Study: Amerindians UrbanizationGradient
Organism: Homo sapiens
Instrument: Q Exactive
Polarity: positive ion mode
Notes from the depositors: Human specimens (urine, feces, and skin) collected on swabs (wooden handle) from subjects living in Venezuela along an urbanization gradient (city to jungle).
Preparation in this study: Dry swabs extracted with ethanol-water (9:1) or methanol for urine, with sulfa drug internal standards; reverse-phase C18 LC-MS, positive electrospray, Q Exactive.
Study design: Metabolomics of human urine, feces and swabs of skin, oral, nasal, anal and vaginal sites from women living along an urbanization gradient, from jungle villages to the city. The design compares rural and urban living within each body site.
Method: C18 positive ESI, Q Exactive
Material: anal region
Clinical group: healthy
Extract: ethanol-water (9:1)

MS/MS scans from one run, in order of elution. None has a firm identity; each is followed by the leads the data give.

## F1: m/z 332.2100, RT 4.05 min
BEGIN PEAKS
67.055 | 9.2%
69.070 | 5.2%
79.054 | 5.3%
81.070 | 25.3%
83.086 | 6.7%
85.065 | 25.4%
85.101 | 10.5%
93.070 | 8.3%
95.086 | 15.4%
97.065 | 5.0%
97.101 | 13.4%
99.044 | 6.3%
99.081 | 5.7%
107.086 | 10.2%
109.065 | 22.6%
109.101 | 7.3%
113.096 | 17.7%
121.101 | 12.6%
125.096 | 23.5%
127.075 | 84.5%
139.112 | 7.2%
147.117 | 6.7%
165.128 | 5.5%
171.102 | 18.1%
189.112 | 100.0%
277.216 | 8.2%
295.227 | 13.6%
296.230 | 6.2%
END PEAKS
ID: Small ions: 147.117 C11H15+, 109.101 C8H13+, 107.086 C8H11+, 97.101 C7H13+, 95.086 C7H11+, 93.070 C7H9+, 85.101 C6H13+, 85.065 C5H9O+, 83.086 C6H11+, 81.070 C6H9+, 79.054 C6H7+, 69.070 C5H9+, 67.055 C5H7+.

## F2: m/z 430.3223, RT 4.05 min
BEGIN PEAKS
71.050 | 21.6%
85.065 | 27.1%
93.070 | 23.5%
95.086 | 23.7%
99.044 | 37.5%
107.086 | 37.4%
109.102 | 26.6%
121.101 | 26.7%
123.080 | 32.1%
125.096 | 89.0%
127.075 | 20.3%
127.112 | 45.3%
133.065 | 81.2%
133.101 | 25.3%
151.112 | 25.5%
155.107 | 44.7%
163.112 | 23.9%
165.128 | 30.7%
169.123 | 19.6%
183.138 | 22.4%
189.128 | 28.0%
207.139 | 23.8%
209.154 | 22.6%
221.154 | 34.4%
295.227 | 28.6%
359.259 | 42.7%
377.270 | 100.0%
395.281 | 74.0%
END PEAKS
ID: Small ions: 169.123 C10H17O2+, 163.112 C11H15O+, 155.107 C9H15O2+, 151.112 C10H15O+, 109.102 C8H13+, 107.086 C8H11+, 95.086 C7H11+, 93.070 C7H9+, 85.065 C5H9O+, 71.050 C4H7O+.

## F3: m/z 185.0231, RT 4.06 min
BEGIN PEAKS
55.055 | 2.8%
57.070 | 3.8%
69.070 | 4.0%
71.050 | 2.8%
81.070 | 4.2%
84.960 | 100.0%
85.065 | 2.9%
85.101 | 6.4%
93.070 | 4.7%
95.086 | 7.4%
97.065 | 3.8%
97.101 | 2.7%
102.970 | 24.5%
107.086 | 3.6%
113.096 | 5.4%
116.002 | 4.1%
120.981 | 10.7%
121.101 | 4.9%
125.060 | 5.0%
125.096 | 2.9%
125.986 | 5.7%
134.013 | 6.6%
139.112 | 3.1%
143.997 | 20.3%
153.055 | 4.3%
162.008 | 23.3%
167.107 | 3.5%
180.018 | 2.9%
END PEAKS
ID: Reads as calcium adduct ion (CaC5H9N2O3+). (p = 0.93)

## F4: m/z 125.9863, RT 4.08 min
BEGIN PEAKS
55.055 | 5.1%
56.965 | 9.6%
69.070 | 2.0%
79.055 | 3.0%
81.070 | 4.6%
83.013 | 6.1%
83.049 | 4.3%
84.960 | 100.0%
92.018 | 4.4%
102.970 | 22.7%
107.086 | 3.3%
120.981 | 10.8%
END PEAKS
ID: Reads as calcium adduct ion (CaC3H4NO2+). (p = 0.65)

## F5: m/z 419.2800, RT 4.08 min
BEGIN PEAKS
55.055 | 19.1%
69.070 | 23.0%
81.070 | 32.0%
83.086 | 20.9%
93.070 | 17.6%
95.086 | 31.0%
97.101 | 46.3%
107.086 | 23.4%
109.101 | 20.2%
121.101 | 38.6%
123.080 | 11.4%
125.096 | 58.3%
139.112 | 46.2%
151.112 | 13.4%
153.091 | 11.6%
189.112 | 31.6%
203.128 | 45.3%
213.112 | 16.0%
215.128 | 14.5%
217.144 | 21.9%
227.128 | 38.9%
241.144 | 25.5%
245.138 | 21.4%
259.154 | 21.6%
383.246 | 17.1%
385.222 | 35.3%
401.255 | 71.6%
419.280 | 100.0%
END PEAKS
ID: Small ions: 109.101 C8H13+, 107.086 C8H11+, 97.101 C7H13+, 95.086 C7H11+, 93.070 C7H9+, 83.086 C6H11+, 81.070 C6H9+, 69.070 C5H9+, 55.055 C4H7+.

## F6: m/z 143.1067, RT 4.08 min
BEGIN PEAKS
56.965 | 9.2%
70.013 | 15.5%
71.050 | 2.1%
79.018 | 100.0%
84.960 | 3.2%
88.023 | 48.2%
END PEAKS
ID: Ion formula C8H15O2+; adduct and structure open. Another ion of the same compound would help confirm this. Some main peaks are unassigned, so the spectrum may be mixed.

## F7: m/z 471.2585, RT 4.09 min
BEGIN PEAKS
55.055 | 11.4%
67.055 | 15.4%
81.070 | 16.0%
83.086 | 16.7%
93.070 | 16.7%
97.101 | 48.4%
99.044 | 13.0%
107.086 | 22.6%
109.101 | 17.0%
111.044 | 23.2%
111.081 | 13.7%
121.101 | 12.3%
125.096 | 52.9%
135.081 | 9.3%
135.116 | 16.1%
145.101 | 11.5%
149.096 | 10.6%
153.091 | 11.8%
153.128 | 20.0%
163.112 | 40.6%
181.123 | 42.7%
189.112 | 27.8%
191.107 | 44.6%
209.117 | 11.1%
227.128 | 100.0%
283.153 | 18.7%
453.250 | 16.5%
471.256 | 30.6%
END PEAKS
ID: Best ion formula, uncertain: C24H39O9+. (p = 0.88).
Fragment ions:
m/z 471.256 precursor
m/z 453.250 C24H37O8+ (loss of H2O)
m/z 227.128 C12H19O4+
m/z 209.117 C12H17O3+
m/z 191.107 C12H15O2+
m/z 189.112 C9H17O4+
m/z 181.123 C11H17O2+
m/z 163.112 C11H15O+
m/z 153.128 C10H17O+
m/z 153.091 C9H13O2+
m/z 149.096 C10H13O+
m/z 145.101 C11H13+
m/z 135.116 C10H15+
m/z 135.081 C9H11O+
m/z 111.081 C7H11O+
m/z 111.044 C6H7O2+
m/z 109.101 C8H13+
m/z 107.086 C8H11+
m/z 99.044 C5H7O2+
m/z 97.101 C7H13+
m/z 93.070 C7H9+
m/z 83.086 C6H11+
m/z 81.070 C6H9+
m/z 67.055 C5H7+
m/z 55.055 C4H7+

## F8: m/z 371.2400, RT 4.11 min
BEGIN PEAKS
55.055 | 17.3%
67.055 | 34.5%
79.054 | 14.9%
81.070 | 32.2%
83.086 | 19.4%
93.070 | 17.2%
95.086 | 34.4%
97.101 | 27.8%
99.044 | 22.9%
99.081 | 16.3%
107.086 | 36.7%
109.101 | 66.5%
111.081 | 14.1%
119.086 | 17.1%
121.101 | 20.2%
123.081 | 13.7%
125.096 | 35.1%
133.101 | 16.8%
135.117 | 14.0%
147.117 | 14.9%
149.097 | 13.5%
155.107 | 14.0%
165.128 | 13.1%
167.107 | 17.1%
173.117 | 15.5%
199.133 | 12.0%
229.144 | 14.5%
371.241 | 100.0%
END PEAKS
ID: Likely formula C18H36O6 ([M+Na]+, ion C18H36NaO6+). Another ion of the same compound would help confirm this. (p = 0.87).
Fragment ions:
m/z 371.241 precursor
m/z 229.144 C12H21O4+
m/z 199.133 C11H19O3+
m/z 173.117 C9H17O3+
m/z 167.107 C10H15O2+
m/z 165.128 C11H17O+
m/z 155.107 C9H15O2+
m/z 149.097 C10H13O+
m/z 147.117 C11H15+
m/z 135.117 C10H15+
m/z 119.086 C9H11+
m/z 111.081 C7H11O+
m/z 109.101 C8H13+
m/z 107.086 C8H11+
m/z 99.081 C6H11O+
m/z 99.044 C5H7O2+
m/z 97.101 C7H13+
m/z 95.086 C7H11+
m/z 93.070 C7H9+
m/z 83.086 C6H11+
m/z 81.070 C6H9+
m/z 79.054 C6H7+
m/z 67.055 C5H7+
m/z 55.055 C4H7+
